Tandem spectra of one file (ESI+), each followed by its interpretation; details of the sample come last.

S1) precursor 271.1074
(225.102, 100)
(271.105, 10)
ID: Likely formula C15H14N2O3 ([M+H]+, ion C15H15N2O3+). RT = 11.7 min Energy setting: 30.
Candidates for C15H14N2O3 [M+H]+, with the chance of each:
- 2-(but-2-ynoylamino)-3-(1H-indol-3-yl)propanoic acid, CC#CC(=O)NC(Cc1c[nH]c2ccccc12)C(=O)O 0.17
- something else 0.83
Annotated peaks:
- m/z 225.102 C14H13N2O+ loss of CH2O2
- m/z 271.105 precursor

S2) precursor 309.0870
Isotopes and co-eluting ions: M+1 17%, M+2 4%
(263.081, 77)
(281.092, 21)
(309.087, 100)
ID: [M+H]+ of C17H12N2O4, probably Flazin, O=C(O)c1cc2c([nH]c3ccccc32)c(-c2ccc(CO)o2)n1. RT = 11.7 min Energy setting: 30.
Candidates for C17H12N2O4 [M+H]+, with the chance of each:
- Flazin, O=C(O)c1cc2c([nH]c3ccccc32)c(-c2ccc(CO)o2)n1 0.76
- something else 0.24
Annotated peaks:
- m/z 263.081 C16H11N2O2+ loss of CH2O2
- m/z 281.092 C16H13N2O3+ loss of CO
- m/z 309.087 precursor

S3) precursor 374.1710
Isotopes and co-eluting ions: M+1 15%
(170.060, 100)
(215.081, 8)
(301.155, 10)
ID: Likely formula C19H23N3O5 ([M+H]+, ion C19H24N3O5+). RT = 11.7 min Energy setting: 30.
Annotated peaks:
- m/z 170.060 C11H8NO+
- m/z 215.081 C12H11N2O2+
- m/z 301.155 C17H21N2O3+ loss of C2H3NO2

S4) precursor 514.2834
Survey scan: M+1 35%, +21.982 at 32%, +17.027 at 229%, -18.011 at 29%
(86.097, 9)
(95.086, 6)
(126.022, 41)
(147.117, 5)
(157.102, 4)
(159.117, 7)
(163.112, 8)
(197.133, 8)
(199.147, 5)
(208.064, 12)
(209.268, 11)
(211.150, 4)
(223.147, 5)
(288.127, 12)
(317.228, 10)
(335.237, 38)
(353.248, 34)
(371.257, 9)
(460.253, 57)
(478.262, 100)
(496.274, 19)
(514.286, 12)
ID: Tentatively 7-oxo-taurodeoxycholate, CC(CCC(=O)NCCS(=O)(=O)O)C1CCC2C3C(=O)CC4CC(O)CCC4(C)C3CC(O)C12C or a related isomer (C26H43NO7S, [M+H]+). Likely class: Steroids and steroid derivatives. RT = 11.7 min Energy setting: 30.
Candidates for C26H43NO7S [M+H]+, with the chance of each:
- 7-oxo-taurodeoxycholate, CC(CCC(=O)NCCS(=O)(=O)O)C1CCC2C3C(=O)CC4CC(O)CCC4(C)C3CC(O)C12C 0.18
- CC(CCC(=O)NCCS(=O)(=O)O)C1CCC2C3C(=O)C(O)C4CC(O)CCC4(C)C3CCC12C (in silico) 0.06
- something else 0.76
Annotated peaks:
- m/z 86.097 C5H12N+
- m/z 95.086 C7H11+
- m/z 126.022 C2H8NO3S+
- m/z 147.117 C11H15+
- m/z 157.102 C12H13+
- m/z 159.117 C12H15+
- m/z 163.112 C11H15O+
- m/z 197.133 C15H17+
- m/z 199.147 C15H19+
- m/z 208.064 C7H14NO4S+
- m/z 288.127 C13H22NO4S+
- m/z 335.237 C24H31O+
- m/z 353.248 C24H33O2+
- m/z 371.257 C24H35O3+
- m/z 460.253 C26H38NO4S+ loss of 3 H2O
- m/z 478.262 C26H40NO5S+ loss of 2 H2O
- m/z 496.274 C26H42NO6S+ loss of H2O
- m/z 514.286 precursor

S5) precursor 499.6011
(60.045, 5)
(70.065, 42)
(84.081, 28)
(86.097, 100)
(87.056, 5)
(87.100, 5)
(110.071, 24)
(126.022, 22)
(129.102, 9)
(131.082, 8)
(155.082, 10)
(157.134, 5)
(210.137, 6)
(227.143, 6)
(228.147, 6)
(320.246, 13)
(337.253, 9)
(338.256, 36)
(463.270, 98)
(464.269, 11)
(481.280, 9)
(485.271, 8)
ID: Fragments with one fitting formula: 155.082 C7H11N2O2+, 131.082 C5H11N2O2+, 129.102 C6H13N2O+, 110.071 C5H8N3+, 87.056 C3H7N2O+, 86.097 C5H12N+, 84.081 C5H10N+, 70.065 C4H8N+, 60.045 C2H6NO+. No confident formula. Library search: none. The spectrum may be mixed. RT = 11.8 min Energy setting: 30.

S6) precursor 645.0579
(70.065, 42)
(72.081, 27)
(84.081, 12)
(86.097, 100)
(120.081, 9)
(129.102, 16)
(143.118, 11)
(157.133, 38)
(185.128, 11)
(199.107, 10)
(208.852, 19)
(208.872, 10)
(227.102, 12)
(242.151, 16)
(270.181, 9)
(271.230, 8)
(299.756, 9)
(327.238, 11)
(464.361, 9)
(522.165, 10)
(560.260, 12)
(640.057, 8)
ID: Fragments with one fitting formula: 143.118 C7H15N2O+, 120.081 C8H10N+, 86.097 C5H12N+, 84.081 C5H10N+, 72.081 C4H10N+, 70.065 C4H8N+. No confident formula. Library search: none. The spectrum may be mixed. RT = 11.8 min Energy setting: 30.

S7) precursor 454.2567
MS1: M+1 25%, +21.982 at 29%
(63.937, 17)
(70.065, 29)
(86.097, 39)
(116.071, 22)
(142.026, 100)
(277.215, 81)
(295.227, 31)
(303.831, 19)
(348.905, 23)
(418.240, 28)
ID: Fragments with one fitting formula: 116.071 C5H10NO2+, 86.097 C5H12N+, 70.065 C4H8N+. No confident formula. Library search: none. RT = 11.8 min Energy setting: 30.

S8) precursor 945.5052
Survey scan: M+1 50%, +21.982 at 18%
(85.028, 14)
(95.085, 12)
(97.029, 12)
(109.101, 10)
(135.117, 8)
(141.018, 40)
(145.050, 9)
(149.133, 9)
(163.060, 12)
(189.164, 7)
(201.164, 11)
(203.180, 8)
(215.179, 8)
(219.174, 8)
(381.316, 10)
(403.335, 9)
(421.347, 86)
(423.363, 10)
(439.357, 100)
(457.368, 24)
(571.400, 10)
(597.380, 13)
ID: Likely formula C47H76O19 ([M+H]+, ion C47H77O19+). RT = 11.8 min Energy setting: 30.
Candidates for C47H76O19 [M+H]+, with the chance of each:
- Kudzusaponin SA2, CC1(C)CC2C3=CCC4C5(C)CCC(OC6OC(C(=O)O)C(O)C(O)C6OC6OC(CO)C(O)C(O)C6O)C(C)(CO)C5CCC4(C)C3(C)CCC2(C)C(OC2OCC(O)C(O)C2O)C1O 0.25
- CC1(C)CC2C3=CCC4C5(C)CCC(OC6OC(C(=O)O)C(O)C(O)C6O)C(C)(CO)C5CCC4(C)C3(C)CCC2(C)C(OC2OCC(O)C(OC3OC(CO)C(O)C(O)C3O)C2O)C1O 0.04
- something else 0.71
Annotated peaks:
- m/z 85.028 C4H5O2+
- m/z 95.085 C7H11+
- m/z 97.029 C5H5O2+
- m/z 109.101 C8H13+
- m/z 135.117 C10H15+
- m/z 141.018 C6H5O4+
- m/z 145.050 C6H9O4+
- m/z 149.133 C11H17+
- m/z 163.060 C6H11O5+
- m/z 189.164 C14H21+
- m/z 201.164 C15H21+
- m/z 203.180 C15H23+
- m/z 215.179 C16H23+
- m/z 219.174 C15H23O+
- m/z 381.316 C27H41O+
- m/z 403.335 C30H43+
- m/z 421.347 C30H45O+
- m/z 423.363 C30H47O+
- m/z 439.357 C30H47O2+
- m/z 457.368 C30H49O3+
- m/z 571.400 C35H55O6+
- m/z 597.380 C36H53O7+

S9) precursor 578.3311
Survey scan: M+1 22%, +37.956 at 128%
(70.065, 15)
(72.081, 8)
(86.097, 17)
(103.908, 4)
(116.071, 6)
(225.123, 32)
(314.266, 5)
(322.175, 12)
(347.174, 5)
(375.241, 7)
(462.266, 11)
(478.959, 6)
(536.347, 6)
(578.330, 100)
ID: Fragments with one fitting formula: 116.071 C5H10NO2+, 86.097 C5H12N+, 72.081 C4H10N+, 70.065 C4H8N+. No confident formula. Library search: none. RT = 11.8 min Energy setting: 30.

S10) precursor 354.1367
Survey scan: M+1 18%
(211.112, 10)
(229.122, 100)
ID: Tentative composition C17H24NO5S+. RT = 11.8 min Energy setting: 30.
Annotated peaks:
- m/z 211.112 C15H15O+
- m/z 229.122 C15H17O2+

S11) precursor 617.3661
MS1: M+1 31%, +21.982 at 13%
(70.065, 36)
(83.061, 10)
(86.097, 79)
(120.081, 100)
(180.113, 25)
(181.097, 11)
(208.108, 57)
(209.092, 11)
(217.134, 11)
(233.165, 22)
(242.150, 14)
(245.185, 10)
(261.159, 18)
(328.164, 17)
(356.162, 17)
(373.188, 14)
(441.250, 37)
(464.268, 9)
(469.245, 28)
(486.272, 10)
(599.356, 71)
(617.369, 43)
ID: Likely formula C31H48N6O7 ([M+H]+, ion C31H49N6O7+). Likely class: Polypeptides. RT = 11.8 min Energy setting: 30.
Annotated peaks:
- m/z 70.065 C4H8N+
- m/z 83.061 C4H7N2+
- m/z 86.097 C5H12N+
- m/z 120.081 C8H10N+
- m/z 180.113 C9H14N3O+
- m/z 181.097 C9H13N2O2+
- m/z 208.108 C10H14N3O2+
- m/z 209.092 C10H13N2O3+
- m/z 217.134 C13H17N2O+
- m/z 233.165 C14H21N2O+
- m/z 242.150 C11H20N3O3+
- m/z 245.185 C12H25N2O3+
- m/z 261.159 C15H21N2O2+
- m/z 356.162 C19H22N3O4+
- m/z 373.188 C19H25N4O4+
- m/z 441.250 C24H33N4O4+
- m/z 469.245 C25H33N4O5+
- m/z 486.272 C25H36N5O5+
- m/z 599.356 C31H47N6O6+ loss of H2O
- m/z 617.369 precursor

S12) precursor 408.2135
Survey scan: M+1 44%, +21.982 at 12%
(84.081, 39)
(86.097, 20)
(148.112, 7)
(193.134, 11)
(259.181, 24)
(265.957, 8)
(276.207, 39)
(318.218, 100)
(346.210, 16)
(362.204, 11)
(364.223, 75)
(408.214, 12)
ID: Likely formula C20H29N3O6 ([M+H]+, ion C20H30N3O6+). RT = 11.8 min Energy setting: 30.
Annotated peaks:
- m/z 84.081 C5H10N+
- m/z 86.097 C5H12N+
- m/z 148.112 C10H14N+
- m/z 193.134 C11H17N2O+
- m/z 259.181 C16H23N2O+
- m/z 276.207 C16H26N3O+
- m/z 318.218 C18H28N3O2+ loss of C2H2O4
- m/z 364.223 C19H30N3O4+ loss of CO2
- m/z 408.214 precursor

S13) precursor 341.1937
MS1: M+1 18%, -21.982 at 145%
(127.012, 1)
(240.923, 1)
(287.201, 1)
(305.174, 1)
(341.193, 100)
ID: Composition C16H30NaO6+; not identified further. This ion alone may not settle the call. RT = 11.9 min Energy setting: 30.

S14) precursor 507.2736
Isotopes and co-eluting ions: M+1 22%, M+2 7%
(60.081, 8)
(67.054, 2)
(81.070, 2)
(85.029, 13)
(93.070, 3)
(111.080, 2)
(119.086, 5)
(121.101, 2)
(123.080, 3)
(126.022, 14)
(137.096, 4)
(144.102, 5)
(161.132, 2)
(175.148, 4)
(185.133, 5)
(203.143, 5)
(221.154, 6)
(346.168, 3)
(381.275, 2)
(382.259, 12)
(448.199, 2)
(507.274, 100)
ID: Likely formula C23H42N2O8S ([M+H]+, ion C23H43N2O8S+). RT = 11.9 min Energy setting: 30.
Candidates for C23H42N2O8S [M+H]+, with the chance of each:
- C[N+](C)(C)CC(CC(=O)[O-])OC(=O)CCCCCCCC=CCCCC(=O)NCCS(=O)(=O)O (in silico) 0.11
- something else 0.89
Annotated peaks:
- m/z 60.081 C3H10N+
- m/z 67.054 C5H7+
- m/z 81.070 C6H9+
- m/z 85.029 C4H5O2+
- m/z 93.070 C7H9+
- m/z 111.080 C7H11O+
- m/z 119.086 C9H11+
- m/z 121.101 C9H13+
- m/z 123.080 C8H11O+
- m/z 126.022 C2H8NO3S+
- m/z 137.096 C9H13O+
- m/z 144.102 C7H14NO2+
- m/z 161.132 C12H17+
- m/z 175.148 C13H19+
- m/z 185.133 C14H17+
- m/z 203.143 C14H19O+
- m/z 221.154 C14H21O2+
- m/z 346.168 C16H28NO5S+
- m/z 381.275 C21H37N2O4+
- m/z 382.259 C21H36NO5+
- m/z 448.199 C20H34NO8S+ loss of C3H9N
- m/z 507.274 precursor

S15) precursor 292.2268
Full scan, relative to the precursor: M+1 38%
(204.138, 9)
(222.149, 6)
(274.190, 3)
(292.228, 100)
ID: Likely formula C18H29NO2 ([M+H]+, ion C18H30NO2+). RT = 11.9 min Energy setting: 30.
Annotated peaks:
- m/z 204.138 C13H18NO+ loss of C5H12O
- m/z 222.149 C13H20NO2+ loss of C5H10
- m/z 292.228 precursor

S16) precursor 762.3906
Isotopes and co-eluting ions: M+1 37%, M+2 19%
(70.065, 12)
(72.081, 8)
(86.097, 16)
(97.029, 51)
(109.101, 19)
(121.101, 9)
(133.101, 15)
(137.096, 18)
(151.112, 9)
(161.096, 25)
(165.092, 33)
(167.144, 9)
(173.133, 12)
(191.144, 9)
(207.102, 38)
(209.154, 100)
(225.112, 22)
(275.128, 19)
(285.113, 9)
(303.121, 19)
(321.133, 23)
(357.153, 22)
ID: Tentative composition C36H60NO16+. RT = 11.9 min Energy setting: 30.
Annotated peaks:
- m/z 97.029 C5H5O2+
- m/z 109.101 C8H13+
- m/z 121.101 C9H13+
- m/z 133.101 C10H13+
- m/z 137.096 C9H13O+
- m/z 151.112 C10H15O+
- m/z 161.096 C11H13O+
- m/z 165.092 C10H13O2+
- m/z 167.144 C11H19O+
- m/z 173.133 C13H17+
- m/z 191.144 C13H19O+
- m/z 207.102 C12H15O3+
- m/z 209.154 C13H21O2+
- m/z 225.112 C12H17O4+
- m/z 275.128 C16H19O4+
- m/z 285.113 C17H17O4+
- m/z 321.133 C17H21O6+
- m/z 357.153 C27H19N+•

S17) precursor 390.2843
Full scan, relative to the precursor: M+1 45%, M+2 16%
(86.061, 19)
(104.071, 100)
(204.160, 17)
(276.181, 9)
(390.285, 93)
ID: Candidate ion formulas, none certain: C20H40NO6+ (92% of fragment height). Under C20H40NO6+: fragment formulas: 276.181 C13H26NO5+, 204.160 C10H22NO3+. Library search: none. RT = 11.9 min Energy setting: 30.

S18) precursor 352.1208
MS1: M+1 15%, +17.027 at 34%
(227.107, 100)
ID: Candidate ion formulas, none certain: C17H22NO5S+ (62% of fragment height). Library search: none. RT = 11.9 min Energy setting: 30.

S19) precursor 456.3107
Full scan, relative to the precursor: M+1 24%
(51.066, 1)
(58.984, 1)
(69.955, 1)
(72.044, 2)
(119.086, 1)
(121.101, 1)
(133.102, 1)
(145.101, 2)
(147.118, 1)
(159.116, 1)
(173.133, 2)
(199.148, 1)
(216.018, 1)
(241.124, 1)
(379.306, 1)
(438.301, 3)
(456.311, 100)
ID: Tentative composition C28H42NO4+. RT = 11.9 min Energy setting: 30.
Candidates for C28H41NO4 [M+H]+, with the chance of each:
- CC(=O)NC(C)CCC(=O)C(C)=C1C(=O)CC2C3CC=C4CC(O)CCC4(C)C3CCC12C 0.24
- CCCC=CCC1CC(C)(O)CC=C(C)C=CC=CC(O)C(O)C=C(C)C=CC=CC(=O)N1 0.04
- CCCC=CCC1CC=CC=C(C)C=CC(OC)CC(O)C(O)C=C(C)C=CC=CC(=O)N1 0.04
- something else 0.68
Annotated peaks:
- m/z 72.044 C3H6NO+
- m/z 119.086 C9H11+
- m/z 121.101 C9H13+
- m/z 133.102 C10H13+
- m/z 145.101 C11H13+
- m/z 147.118 C11H15+
- m/z 159.116 C12H15+
- m/z 173.133 C13H17+
- m/z 199.148 C15H19+
- m/z 438.301 C28H40NO3+ loss of H2O
- m/z 456.311 precursor

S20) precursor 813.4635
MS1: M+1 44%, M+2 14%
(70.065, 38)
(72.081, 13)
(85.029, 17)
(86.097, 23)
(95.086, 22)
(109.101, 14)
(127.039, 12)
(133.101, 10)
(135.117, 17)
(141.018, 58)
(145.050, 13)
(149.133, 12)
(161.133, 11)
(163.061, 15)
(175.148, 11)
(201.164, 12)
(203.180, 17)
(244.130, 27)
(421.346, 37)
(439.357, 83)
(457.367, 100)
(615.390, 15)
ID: Fragments with one fitting formula: 149.133 C11H17+, 145.050 C6H9O4+, 141.018 C6H5O4+, 135.117 C10H15+, 133.101 C10H13+, 127.039 C6H7O3+, 109.101 C8H13+, 95.086 C7H11+, 86.097 C5H12N+, 85.029 C4H5O2+, 72.081 C4H10N+, 70.065 C4H8N+. No confident formula. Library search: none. RT = 12.0 min Energy setting: 30.

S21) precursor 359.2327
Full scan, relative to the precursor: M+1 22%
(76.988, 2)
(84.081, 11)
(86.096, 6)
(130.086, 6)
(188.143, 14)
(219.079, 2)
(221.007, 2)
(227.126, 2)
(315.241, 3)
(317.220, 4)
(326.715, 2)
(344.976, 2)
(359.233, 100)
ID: Candidate ion formulas, none certain: C21H31N2O3+ (49% of fragment height). If right, neutral C21H30N2O3, [M+H]+. Under C21H31N2O3+: fragment formulas: 188.143 C13H18N+, 130.086 C6H12NO2+, 86.096 C5H12N+, 84.081 C5H10N+. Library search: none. RT = 12.0 min Energy setting: 30.

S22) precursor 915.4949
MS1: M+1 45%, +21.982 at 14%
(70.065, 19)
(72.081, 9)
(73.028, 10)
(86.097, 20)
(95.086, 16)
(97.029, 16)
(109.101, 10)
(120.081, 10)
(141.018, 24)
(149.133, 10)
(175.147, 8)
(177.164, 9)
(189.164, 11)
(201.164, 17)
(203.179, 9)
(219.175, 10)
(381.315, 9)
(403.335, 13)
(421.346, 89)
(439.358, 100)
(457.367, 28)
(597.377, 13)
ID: Fragments with one fitting formula: 149.133 C11H17+, 141.018 C6H5O4+, 120.081 C8H10N+, 109.101 C8H13+, 97.029 C5H5O2+, 95.086 C7H11+, 86.097 C5H12N+, 73.028 C3H5O2+, 72.081 C4H10N+, 70.065 C4H8N+. No confident formula. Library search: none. RT = 12.0 min Energy setting: 30.

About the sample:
Mass spectrometer: Thermo Q Exactive Orbitrap
Run type: pooled QC
Sample: material: Feces; chromatography: Reversed phase; Thermo Hypersil GOLD aQ (100 x 2.1mm,1.9um)
Data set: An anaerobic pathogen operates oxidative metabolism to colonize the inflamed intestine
